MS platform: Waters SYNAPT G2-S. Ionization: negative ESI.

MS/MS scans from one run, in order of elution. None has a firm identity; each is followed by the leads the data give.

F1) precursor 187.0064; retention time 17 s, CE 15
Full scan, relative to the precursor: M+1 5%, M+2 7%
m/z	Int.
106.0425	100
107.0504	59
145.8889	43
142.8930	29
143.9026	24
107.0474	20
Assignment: Precursor loses SO3 to 107.0504.

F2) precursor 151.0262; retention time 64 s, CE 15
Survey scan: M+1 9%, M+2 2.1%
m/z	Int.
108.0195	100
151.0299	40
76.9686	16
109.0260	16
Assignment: Precursor loses HNCO to 108.0195. Ion C5H3N4O2-, likely [M-H]- of C5H4N4O2; structure open. This scan alone may not settle the call. (p = 0.82).
Candidates for C5H4N4O2 [M-H]-, with the chance of each: 31% Oxypurinol, O=c1nc2[nH][nH]cc-2c(=O)[nH]1 | 69% something else

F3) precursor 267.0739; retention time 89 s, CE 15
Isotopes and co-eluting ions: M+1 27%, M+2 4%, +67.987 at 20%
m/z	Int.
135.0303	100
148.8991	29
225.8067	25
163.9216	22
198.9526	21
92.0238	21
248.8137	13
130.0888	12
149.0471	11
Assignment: Precursor loses C5H8O4 to 135.0303. Peaks explained: 149.0471 C6H5N4O-, 135.0303 C4H7O5-. Ion C10H11N4O5-, likely [M-H]- of C10H12N4O5; structure open.

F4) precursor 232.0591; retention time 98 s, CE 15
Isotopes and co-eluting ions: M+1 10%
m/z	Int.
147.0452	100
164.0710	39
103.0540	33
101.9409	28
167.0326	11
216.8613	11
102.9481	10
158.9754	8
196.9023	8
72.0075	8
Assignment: Tentative composition C10H11NNaO4-. This ion alone may not settle the call. (p = 0.61)

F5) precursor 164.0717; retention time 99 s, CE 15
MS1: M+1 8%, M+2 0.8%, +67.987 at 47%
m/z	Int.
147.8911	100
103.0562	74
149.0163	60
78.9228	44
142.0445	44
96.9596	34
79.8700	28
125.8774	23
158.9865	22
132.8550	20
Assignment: Tentative composition C9H10NO2-. This scan alone may not settle the call. Some main peaks are unassigned, so the spectrum may be mixed.

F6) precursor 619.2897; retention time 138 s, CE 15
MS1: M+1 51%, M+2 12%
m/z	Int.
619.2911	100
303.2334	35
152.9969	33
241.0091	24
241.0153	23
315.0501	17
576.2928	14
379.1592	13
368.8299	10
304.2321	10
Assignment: Assigned ions: 303.2334 C20H31O2-, 152.9969 C3H6O5P-. A weak lead: LPI 20:4, C29H49O12P, [M-H]-.

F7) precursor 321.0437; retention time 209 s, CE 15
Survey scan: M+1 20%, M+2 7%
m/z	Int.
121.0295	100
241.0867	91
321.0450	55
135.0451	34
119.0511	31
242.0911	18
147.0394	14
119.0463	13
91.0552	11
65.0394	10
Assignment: Precursor loses SO3 to 241.0867. Fragments: 241.0867 C15H13O3-, 121.0295 C7H5O2-. Ion C15H13O6S-, likely [M-H]- of C15H14O6S; structure open. (p = 0.87).
Candidates for C15H14O6S [M-H]-, with the chance of each: 13% O=S(=O)(O)Oc1ccc(C2COc3cc(O)ccc3C2)cc1 | 5% O=S(=O)(O)Oc1ccc2c(c1)OC(c1ccc(O)cc1)CC2 (in silico) | 4% O=S(=O)(O)Oc1ccc(C2CCc3ccc(O)cc3O2)cc1 (in silico) | 78% something else

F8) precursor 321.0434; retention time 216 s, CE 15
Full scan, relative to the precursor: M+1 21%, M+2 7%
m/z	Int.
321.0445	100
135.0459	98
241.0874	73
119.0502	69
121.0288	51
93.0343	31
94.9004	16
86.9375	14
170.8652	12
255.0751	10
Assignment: Composition C15H13O6S-; not identified further. This scan alone may not settle the call. (p = 0.94)
